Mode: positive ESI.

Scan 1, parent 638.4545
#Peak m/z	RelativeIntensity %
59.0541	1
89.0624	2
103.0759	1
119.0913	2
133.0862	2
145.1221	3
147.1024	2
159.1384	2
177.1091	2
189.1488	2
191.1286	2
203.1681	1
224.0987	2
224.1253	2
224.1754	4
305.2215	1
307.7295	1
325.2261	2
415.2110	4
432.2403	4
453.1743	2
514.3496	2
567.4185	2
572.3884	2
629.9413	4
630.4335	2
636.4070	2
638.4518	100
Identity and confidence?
Small ions: 147.1024 C7H15O3+, 103.0759 C5H11O2+. Formula: undetermined. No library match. tR 39 s.

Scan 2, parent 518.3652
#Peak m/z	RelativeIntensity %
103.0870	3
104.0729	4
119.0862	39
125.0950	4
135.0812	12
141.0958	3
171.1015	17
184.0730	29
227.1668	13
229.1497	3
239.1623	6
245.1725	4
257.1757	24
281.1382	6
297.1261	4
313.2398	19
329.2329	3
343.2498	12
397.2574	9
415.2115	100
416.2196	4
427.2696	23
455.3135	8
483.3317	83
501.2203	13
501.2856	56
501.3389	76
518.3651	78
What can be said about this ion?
Mass differences fit NH3 to 501.3389. Small ions: 135.0812 C9H11O+, 119.0862 C9H11+. Formula: undetermined. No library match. tR 53 s.

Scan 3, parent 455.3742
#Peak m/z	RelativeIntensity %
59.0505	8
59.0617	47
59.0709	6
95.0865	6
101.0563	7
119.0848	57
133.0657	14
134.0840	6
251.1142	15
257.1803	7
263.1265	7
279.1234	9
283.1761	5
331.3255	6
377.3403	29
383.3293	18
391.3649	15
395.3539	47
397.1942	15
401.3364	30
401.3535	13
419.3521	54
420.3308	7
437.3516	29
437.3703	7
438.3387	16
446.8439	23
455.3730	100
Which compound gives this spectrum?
Mass differences fit 2 H2O to 419.3521, C2H4O2 to 395.3539. Small ions: 95.0865 C7H11+. Ranked ion formulas (unconfirmed): C27H51O5+ (39% of fragment height). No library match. tR 76 s.

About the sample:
Source: Homo sapiens
Sample: method: positive mode; material: postmortem serum; clinical group: Sudden Infant Death Syndrome
Title: Metabolomics Workbench ST000673 - GNPS - Lipidomics in (SIDS) Sudden Infant Death Syndrome
Tags: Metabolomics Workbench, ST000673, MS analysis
